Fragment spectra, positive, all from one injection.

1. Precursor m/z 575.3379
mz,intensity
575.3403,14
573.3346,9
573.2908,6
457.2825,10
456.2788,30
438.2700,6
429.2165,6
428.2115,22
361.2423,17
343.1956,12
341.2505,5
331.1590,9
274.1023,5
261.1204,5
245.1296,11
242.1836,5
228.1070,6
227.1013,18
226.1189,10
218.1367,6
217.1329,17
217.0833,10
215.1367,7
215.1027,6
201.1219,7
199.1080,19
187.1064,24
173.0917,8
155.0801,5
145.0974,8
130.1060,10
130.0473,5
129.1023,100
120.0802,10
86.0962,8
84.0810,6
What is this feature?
Small ions: 86.0962 C5H12N+, 84.0810 C5H10N+. Retention time: 1.9 min.

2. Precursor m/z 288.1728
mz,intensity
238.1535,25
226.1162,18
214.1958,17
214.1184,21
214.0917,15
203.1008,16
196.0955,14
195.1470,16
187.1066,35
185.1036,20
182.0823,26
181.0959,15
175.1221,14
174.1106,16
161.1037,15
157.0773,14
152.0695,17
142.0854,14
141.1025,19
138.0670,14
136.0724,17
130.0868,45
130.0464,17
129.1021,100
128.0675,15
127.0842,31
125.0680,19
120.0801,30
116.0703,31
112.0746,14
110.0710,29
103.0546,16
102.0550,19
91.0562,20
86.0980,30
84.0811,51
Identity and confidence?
Small ions: 116.0703 C5H10NO2+, 102.0550 C4H8NO2+, 86.0980 C5H12N+, 84.0811 C5H10N+. Commonly read as 86.0980 (leucine or isoleucine immonium), 84.0811 (lysine or pipecolate immonium), though other structures fit. Retention time: 2.0 min.

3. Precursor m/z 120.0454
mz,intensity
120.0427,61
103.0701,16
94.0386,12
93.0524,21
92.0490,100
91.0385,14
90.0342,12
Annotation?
Formula candidates: C7H6NO+ (score 0.32, explains 46%). Losses from the precursor: CH2O to 90.0342. Retention time: 2.1 min.

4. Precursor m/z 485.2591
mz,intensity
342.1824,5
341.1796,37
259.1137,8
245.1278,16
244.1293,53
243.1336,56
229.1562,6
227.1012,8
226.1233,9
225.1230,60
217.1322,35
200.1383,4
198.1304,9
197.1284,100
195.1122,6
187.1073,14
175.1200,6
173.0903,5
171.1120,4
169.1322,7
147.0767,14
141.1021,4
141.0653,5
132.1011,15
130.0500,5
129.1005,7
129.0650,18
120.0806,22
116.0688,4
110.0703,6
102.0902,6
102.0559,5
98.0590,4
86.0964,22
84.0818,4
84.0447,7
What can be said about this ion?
Best ion formula, uncertain: C22H37N4O8+. (p = 0.63). Retention time: 2.2 min.
Assigned peaks: 341.1796 C15H25N4O5+; 245.1278 C14H17N2O2+; 244.1293 C10H18N3O4+; 243.1336 C11H19N2O4+; 227.1012 C10H15N2O4+; 226.1233 C15H16NO+; 225.1230 C11H17N2O3+; 217.1322 C13H17N2O+; 197.1284 C10H17N2O2+; 195.1122 C10H15N2O2+; 187.1073 C8H15N2O3+; 173.0903 C7H13N2O3+; 171.1120 C8H15N2O2+; 169.1322 C9H17N2O+; 147.0767 C5H11N2O3+; 141.1021 C7H13N2O+; 141.0653 C6H9N2O2+; 132.1011 C6H14NO2+; 130.0500 C5H8NO3+; 129.1005 C6H13N2O+; 129.0650 C5H9N2O2+; 120.0806 C8H10N+; 110.0703 C5H8N3+; 102.0902 C5H12NO+; 102.0559 C4H8NO2+; 86.0964 C5H12N+; 84.0447 C4H6NO+

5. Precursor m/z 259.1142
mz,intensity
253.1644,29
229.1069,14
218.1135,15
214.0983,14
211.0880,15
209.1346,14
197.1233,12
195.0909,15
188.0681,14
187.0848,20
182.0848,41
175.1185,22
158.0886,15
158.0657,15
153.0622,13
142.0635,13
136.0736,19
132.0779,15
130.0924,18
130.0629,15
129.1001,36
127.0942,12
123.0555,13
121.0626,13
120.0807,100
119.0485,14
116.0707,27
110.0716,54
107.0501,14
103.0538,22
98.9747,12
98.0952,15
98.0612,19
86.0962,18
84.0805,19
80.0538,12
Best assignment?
Small ions: 116.0707 C5H10NO2+, 98.0952 C6H12N+, 86.0962 C5H12N+, 84.0805 C5H10N+. Commonly read as 86.0962 (leucine or isoleucine immonium), 84.0805 (lysine or pipecolate immonium), though other structures fit. Retention time: 2.3 min.

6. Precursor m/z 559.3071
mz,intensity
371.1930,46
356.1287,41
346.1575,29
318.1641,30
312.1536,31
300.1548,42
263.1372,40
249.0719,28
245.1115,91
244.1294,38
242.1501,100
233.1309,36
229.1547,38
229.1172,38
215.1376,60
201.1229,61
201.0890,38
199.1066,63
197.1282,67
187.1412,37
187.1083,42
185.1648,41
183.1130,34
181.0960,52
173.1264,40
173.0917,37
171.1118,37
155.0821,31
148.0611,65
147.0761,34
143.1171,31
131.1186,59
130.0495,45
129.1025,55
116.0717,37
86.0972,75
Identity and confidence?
Small ions: 116.0717 C5H10NO2+, 86.0972 C5H12N+. Commonly read as 86.0972 (leucine or isoleucine immonium), though other structures fit. Retention time: 2.3 min.

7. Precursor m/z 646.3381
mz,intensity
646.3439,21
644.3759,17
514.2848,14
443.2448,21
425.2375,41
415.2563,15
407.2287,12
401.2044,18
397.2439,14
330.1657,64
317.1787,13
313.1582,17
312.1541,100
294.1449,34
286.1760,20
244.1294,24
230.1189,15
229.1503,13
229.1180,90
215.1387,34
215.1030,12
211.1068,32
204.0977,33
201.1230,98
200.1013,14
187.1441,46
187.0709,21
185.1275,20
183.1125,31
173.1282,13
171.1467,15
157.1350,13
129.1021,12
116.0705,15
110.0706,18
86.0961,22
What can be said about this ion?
Small ions: 157.1350 C8H17N2O+, 116.0705 C5H10NO2+, 86.0961 C5H12N+. Commonly read as 86.0961 (leucine or isoleucine immonium), though other structures fit. Retention time: 2.3 min.

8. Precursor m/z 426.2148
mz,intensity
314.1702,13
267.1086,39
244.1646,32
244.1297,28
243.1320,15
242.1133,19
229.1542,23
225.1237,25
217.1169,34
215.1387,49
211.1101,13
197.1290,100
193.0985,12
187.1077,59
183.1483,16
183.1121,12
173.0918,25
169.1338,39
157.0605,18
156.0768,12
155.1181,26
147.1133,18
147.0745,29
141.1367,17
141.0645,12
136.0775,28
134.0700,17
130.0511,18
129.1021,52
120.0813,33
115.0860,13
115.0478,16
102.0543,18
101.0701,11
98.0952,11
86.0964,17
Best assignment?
Small ions: 147.0745 C5H11N2O3+, 141.1367 C8H17N2+, 115.0860 C5H11N2O+, 102.0543 C4H8NO2+, 101.0701 C4H9N2O+, 98.0952 C6H12N+, 86.0964 C5H12N+. Commonly read as 86.0964 (leucine or isoleucine immonium), though other structures fit. Retention time: 2.4 min.

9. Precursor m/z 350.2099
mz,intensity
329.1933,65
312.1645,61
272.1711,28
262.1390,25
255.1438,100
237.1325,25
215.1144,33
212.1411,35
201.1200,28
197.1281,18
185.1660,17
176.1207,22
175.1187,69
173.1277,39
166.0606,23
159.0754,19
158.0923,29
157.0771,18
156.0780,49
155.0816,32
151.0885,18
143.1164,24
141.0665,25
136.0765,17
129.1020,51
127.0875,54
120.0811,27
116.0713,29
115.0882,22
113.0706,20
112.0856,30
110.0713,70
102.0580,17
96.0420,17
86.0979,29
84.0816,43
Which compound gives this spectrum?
Small ions: 116.0713 C5H10NO2+, 115.0882 C5H11N2O+, 86.0979 C5H12N+, 84.0816 C5H10N+. Commonly read as 86.0979 (leucine or isoleucine immonium), 84.0816 (lysine or pipecolate immonium), though other structures fit. Retention time: 2.5 min.

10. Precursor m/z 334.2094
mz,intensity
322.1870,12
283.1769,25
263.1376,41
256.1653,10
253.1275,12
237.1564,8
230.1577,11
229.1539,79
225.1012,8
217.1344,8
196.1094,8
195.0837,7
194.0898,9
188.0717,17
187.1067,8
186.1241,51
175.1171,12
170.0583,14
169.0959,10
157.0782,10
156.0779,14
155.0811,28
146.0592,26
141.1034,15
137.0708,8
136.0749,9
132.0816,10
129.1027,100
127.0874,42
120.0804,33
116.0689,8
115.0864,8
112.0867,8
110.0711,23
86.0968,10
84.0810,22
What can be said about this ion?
Small ions: 116.0689 C5H10NO2+, 115.0864 C5H11N2O+, 86.0968 C5H12N+, 84.0810 C5H10N+. Commonly read as 84.0810 (lysine or pipecolate immonium), though other structures fit. Retention time: 2.6 min.

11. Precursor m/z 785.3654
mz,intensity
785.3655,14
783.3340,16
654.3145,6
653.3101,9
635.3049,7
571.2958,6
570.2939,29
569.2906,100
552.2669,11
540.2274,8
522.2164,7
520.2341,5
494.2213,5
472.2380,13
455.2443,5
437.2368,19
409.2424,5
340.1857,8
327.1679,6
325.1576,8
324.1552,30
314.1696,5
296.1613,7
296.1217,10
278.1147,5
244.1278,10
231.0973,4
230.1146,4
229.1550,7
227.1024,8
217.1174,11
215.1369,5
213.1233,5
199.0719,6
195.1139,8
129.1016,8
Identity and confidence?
Best ion formula, uncertain: C33H53N8O14+. (p = 0.59). Retention time: 2.6 min.
Assigned peaks: 785.3655 C33H53N8O14+ (precursor); 229.1550 C11H21N2O3+; 213.1233 C10H17N2O3+; 195.1139 C10H15N2O2+; 129.1016 C6H13N2O+

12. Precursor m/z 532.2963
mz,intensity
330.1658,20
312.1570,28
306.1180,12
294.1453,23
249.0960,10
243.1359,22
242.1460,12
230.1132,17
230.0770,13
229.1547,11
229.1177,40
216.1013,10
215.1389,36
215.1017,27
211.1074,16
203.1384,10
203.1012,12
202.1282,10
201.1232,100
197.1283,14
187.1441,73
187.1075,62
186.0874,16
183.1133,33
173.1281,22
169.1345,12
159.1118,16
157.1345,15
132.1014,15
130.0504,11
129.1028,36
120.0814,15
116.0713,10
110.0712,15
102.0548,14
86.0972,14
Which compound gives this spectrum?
Best ion formula, uncertain: C23H42N5O9+. This ion alone may not settle the call. (p = 0.74). Retention time: 2.7 min.
Assigned peaks: 330.1658 C14H24N3O6+; 312.1570 C14H22N3O5+; 306.1180 C12H20NO8+; 294.1453 C14H20N3O4+; 242.1460 C6H20N5O5+; 230.1132 C9H16N3O4+; 230.0770 C8H12N3O5+; 229.1547 C11H21N2O3+; 229.1177 C10H17N2O4+; 216.1013 C13H14NO2+; 215.1389 C10H19N2O3+; 215.1017 C9H15N2O4+; 211.1074 C10H15N2O3+; 203.1384 C9H19N2O3+; 203.1012 C8H15N2O4+; 201.1232 C9H17N2O3+; 197.1283 C10H17N2O2+; 187.1441 C9H19N2O2+; 187.1075 C8H15N2O3+; 186.0874 C7H12N3O3+; 183.1133 C9H15N2O2+; 173.1281 C8H17N2O2+; 169.1345 C9H17N2O+; 159.1118 C7H15N2O2+; 157.1345 C8H17N2O+; 132.1014 C6H14NO2+; 130.0504 C5H8NO3+; 129.1028 C6H13N2O+; 120.0814 C8H10N+; 116.0713 C5H10NO2+; 110.0712 C5H8N3+; 102.0548 C4H8NO2+; 86.0972 C5H12N+

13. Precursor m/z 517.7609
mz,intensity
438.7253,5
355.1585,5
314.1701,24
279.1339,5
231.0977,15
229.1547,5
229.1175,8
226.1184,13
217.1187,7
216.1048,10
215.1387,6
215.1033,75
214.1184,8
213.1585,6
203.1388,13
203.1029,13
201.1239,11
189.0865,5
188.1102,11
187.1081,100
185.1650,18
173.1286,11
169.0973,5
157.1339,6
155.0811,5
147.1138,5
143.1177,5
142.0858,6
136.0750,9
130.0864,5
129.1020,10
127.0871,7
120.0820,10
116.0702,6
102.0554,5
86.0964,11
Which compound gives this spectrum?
Small ions: 116.0702 C5H10NO2+, 86.0964 C5H12N+. Retention time: 2.9 min.

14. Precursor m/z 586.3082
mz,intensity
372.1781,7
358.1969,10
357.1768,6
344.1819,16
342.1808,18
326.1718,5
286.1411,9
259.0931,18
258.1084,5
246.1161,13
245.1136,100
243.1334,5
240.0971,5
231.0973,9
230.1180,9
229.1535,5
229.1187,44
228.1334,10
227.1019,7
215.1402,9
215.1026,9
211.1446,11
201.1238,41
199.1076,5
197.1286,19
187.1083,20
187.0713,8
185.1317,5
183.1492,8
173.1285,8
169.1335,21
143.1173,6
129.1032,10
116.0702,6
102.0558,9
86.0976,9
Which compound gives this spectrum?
Best ion formula, uncertain: C26H44N5O10+. (p = 0.65). Retention time: 3.0 min.
Assigned peaks: 372.1781 C16H26N3O7+; 326.1718 C15H24N3O5+; 259.0931 C10H15N2O6+; 258.1084 C10H16N3O5+; 245.1136 C10H17N2O5+; 243.1334 C11H19N2O4+; 240.0971 C10H14N3O4+; 231.0973 C9H15N2O5+; 230.1180 C14H16NO2+; 229.1535 C11H21N2O3+; 229.1187 C10H17N2O4+; 228.1334 C10H18N3O3+; 227.1019 C10H15N2O4+; 215.1402 C10H19N2O3+; 215.1026 C9H15N2O4+; 211.1446 C11H19N2O2+; 201.1238 C9H17N2O3+; 199.1076 C9H15N2O3+; 197.1286 C10H17N2O2+; 187.1083 C8H15N2O3+; 187.0713 C7H11N2O4+; 185.1317 C14H17+; 183.1492 C10H19N2O+; 173.1285 C8H17N2O2+; 169.1335 C9H17N2O+; 143.1173 C7H15N2O+; 129.1032 C6H13N2O+; 116.0702 C5H10NO2+; 102.0558 C4H8NO2+; 86.0976 C5H12N+
Ranked candidates for C26H43N5O10 [M+H]+: CCC(C)C(NC(=O)C(CCC(=O)O)NC(=O)C(N)C(C)C)C(=O)N1CCCC1C(=O)NC(CCC(=O)O)C(=O)O: 21%; something else: 79%

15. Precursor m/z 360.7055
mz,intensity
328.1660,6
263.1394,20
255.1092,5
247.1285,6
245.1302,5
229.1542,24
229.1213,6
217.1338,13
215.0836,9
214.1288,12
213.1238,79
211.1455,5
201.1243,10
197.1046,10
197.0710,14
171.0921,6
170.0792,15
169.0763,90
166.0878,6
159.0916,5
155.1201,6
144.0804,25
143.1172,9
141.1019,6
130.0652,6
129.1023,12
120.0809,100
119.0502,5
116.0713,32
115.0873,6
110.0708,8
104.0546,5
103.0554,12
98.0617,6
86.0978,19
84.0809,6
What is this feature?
Small ions: 116.0713 C5H10NO2+, 115.0873 C5H11N2O+, 98.0617 C5H8NO+, 86.0978 C5H12N+, 84.0809 C5H10N+. Commonly read as 86.0978 (leucine or isoleucine immonium), though other structures fit. Retention time: 3.0 min.

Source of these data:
Source given for the study: environmental samples
MS platform: maXis
Preparation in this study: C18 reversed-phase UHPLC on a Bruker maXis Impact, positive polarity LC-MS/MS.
Material: bacterial isolate
Setting: cave
Dataset: Cave Bacteria Metabolic Profiling
Tags: Cave Bacteria
